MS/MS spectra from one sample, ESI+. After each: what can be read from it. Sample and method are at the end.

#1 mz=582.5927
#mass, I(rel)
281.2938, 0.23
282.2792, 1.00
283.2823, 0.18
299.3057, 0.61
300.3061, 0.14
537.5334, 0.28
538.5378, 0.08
Neutral losses: C2H7N to 537.5334. [M+NH4]+ of C36H72N2O2; probably N-[2-(hexadecanoylamino)ethyl]octadecanamide, CCCCCCCCCCCCCCCCCC(=O)NCCNC(=O)CCCCCCCCCCCCCCC or a near isomer. Confidence 0.71. Eluted at 718 s.
Possible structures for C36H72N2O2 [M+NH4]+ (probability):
- N-[2-(hexadecanoylamino)ethyl]octadecanamide, CCCCCCCCCCCCCCCCCC(=O)NCCNC(=O)CCCCCCCCCCCCCCC: 71%
- not listed: 29%

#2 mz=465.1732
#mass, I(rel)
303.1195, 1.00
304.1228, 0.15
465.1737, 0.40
Neutral losses: C6H10O5 to 303.1195. Likely formula C21H30O10 ([M+Na]+, ion C21H30NaO10+). A better scan would help confirm this. Confidence 0.92. Eluted at 190 s.

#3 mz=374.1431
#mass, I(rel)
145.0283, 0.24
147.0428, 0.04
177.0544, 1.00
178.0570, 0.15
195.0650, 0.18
[M+NH4]+ of C16H20O9; a weak lead is COc1cc(C=CC(=O)O)ccc1OC1OC(CO)C(O)C(O)C1O or something close to it. Likely class: Organooxygen compounds. Confidence 0.52. Eluted at 118 s.
Possible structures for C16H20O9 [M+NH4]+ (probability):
- COc1cc(C=CC(=O)O)ccc1OC1OC(CO)C(O)C(O)C1O: 47%
- Feruloyl Hexoside, COc1cc(C=CC(=O)OC2OC(CO)C(O)C(O)C2O)ccc1O: 12%
- not listed: 41%

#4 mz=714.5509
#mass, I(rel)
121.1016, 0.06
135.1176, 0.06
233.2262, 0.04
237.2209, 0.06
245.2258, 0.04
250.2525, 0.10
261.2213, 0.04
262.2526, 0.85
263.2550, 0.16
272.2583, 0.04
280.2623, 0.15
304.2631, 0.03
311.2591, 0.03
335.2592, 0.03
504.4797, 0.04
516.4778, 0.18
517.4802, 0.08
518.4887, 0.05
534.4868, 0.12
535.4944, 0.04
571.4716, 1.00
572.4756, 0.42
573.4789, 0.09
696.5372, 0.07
Neutral losses: C6H12O6 to 534.4868. A weak lead: HexCer 34:2;O3, C40H75NO9, [M+H]+. Confidence 0.57. Eluted at 598 s.

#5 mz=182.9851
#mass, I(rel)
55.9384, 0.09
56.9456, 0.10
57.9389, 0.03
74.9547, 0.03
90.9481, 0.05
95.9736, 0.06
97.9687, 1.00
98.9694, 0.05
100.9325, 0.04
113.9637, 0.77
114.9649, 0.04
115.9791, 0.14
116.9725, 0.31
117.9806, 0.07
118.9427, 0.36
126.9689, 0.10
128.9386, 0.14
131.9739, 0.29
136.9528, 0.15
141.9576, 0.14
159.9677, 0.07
Reads as inorganic or metal-containing ion. Confidence 0.80. Eluted at 801 s.

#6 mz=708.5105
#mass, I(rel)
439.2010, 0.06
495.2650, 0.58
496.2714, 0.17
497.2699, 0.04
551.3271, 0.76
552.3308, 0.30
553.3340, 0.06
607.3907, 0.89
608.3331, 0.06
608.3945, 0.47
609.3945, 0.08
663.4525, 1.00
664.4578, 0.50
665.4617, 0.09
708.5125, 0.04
Neutral losses: C2H7N to 663.4525. Ranked ion formulas (unconfirmed): C37H76NO7P2+ (score 0.15, explains 79%). Eluted at 705 s.

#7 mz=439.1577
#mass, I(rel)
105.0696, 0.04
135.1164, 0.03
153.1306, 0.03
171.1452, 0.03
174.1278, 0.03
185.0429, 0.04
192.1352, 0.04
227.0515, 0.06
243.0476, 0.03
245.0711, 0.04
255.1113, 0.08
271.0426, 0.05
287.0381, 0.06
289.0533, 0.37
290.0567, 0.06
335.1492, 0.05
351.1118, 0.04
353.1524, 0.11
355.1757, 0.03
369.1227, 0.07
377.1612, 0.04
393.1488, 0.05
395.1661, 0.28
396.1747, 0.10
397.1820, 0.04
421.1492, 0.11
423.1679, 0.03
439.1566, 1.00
Ion formula probably C19H28NaO10+. Confidence 0.52. Eluted at 217 s.

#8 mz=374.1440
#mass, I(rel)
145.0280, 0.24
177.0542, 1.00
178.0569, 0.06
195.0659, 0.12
[M+NH4]+ of C16H20O9; a weak lead is COc1cc(C=CC(=O)O)ccc1OC1OC(CO)C(O)C(O)C1O or something close to it. Likely class: Organooxygen compounds. Confidence 0.53. Eluted at 119 s.
Possible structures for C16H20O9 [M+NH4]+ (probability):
- COc1cc(C=CC(=O)O)ccc1OC1OC(CO)C(O)C(O)C1O: 47%
- Feruloyl Hexoside, COc1cc(C=CC(=O)OC2OC(CO)C(O)C(O)C2O)ccc1O: 12%
- not listed: 41%

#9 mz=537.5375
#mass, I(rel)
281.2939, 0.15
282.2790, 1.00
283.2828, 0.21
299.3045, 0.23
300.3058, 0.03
[M+H]+ of C34H68N2O2; a weak lead is N-[2-(hexadecanoylamino)ethyl]hexadecanamide, CCCCCCCCCCCCCCCC(=O)NCCNC(=O)CCCCCCCCCCCCCCC or something close to it. Likely class: Fatty Acyls. Confidence 0.68. Eluted at 718 s.
Possible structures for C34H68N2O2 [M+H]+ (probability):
- N-[2-(hexadecanoylamino)ethyl]hexadecanamide, CCCCCCCCCCCCCCCC(=O)NCCNC(=O)CCCCCCCCCCCCCCC: 68%
- not listed: 32%

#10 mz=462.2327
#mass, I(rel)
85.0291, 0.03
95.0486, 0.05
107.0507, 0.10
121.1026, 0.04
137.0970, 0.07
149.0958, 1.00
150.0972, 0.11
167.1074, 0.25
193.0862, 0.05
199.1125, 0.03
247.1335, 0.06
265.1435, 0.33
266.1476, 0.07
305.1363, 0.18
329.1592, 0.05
Likely formula C21H32O10 ([M+NH4]+, ion C21H36NO10+). Confidence 0.73. Eluted at 185 s.

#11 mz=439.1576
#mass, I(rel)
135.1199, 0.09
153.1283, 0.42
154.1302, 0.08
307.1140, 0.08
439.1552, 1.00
Likely formula C19H28O10 ([M+Na]+, ion C19H28NaO10+). Likely class: Organooxygen compounds. A better scan would help confirm this. Confidence 0.84. Eluted at 201 s.
Possible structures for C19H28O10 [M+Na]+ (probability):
- CCC(C)(O)C(O)C(=O)OCc1ccc(OC2OC(CO)C(O)C(O)C2O)cc1: 30%
- not listed: 70%

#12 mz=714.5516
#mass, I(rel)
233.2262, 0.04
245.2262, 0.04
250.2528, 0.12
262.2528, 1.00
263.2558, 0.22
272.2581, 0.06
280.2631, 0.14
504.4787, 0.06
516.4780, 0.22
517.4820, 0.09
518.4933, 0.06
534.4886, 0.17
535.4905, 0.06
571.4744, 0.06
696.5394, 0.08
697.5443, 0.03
Neutral losses: C6H12O6 to 534.4886. A weak lead: HexCer 34:2;O3, C40H75NO9, [M+H]+. Confidence 0.53. Eluted at 596 s.

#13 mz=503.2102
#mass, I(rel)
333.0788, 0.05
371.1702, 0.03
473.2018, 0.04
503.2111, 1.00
Ion formula probably C21H36NaO12+. Confidence 0.77. Eluted at 180 s.

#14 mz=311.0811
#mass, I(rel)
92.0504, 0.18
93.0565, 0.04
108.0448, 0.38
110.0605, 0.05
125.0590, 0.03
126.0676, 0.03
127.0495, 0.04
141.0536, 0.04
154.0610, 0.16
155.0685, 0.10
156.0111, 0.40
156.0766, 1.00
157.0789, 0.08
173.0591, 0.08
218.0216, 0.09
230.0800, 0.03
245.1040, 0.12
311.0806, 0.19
Likely Sulfadimethoxine, COc1cc(NS(=O)(=O)c2ccc(N)cc2)nc(OC)n1 (C12H14N4O4S, [M+H]+). Likely class: Benzene and substituted derivatives. Confidence 0.79. Eluted at 263 s.
Possible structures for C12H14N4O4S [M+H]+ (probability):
- Sulfadimethoxine, COc1cc(NS(=O)(=O)c2ccc(N)cc2)nc(OC)n1: 79%
- sulphamoprine, COc1cc(OC)nc(NS(=O)(=O)c2ccc(N)cc2)n1: 9%
- Sulfadoxine, COc1ncnc(NS(=O)(=O)c2ccc(N)cc2)c1OC: 5%
- not listed: 7%

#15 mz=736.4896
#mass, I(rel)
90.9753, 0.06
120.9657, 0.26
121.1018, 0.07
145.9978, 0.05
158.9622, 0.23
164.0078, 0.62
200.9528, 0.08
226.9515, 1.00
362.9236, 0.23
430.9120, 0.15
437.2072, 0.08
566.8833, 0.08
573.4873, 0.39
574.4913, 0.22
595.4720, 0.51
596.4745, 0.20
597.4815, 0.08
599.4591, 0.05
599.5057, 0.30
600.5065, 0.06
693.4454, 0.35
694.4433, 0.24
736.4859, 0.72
Neutral losses: C3H6 to 694.4433, C2H8NO4P to 595.4720. Composition C39H72NNaO8P+; not identified further. Likely class: Glycerophospholipids. Confidence 0.99. Eluted at 790 s.

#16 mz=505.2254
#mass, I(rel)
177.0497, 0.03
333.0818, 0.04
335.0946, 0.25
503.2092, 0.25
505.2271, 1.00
Likely formula C21H38O12 ([M+Na]+, ion C21H38NaO12+). Eluted at 177 s.

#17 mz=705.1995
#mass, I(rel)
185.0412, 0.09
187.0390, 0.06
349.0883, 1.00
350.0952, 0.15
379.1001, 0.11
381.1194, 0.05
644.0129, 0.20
Ion formula probably C31H38NaO17+. Confidence 0.60. Eluted at 124 s.

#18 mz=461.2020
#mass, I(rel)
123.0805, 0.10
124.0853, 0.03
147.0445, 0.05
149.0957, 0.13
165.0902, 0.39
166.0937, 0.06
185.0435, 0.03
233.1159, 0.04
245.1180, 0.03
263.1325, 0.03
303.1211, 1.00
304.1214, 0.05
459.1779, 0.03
Composition C21H33O11+; not identified further. A better scan would help confirm this. Much of the strong signal is not assigned to this ion. Eluted at 189 s.

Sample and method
Source given for the study: food metagenome
Acquired on: maXis
Run details: setting: solid material, frozen; food category: food_source_NOS; method: C18 reverse phase UHPLC, ESI positive, Bruker maXis impact HD; material: food; extract: ethanol-water (19:1)
Title: GFOP - Food - Beverage - Data set 1
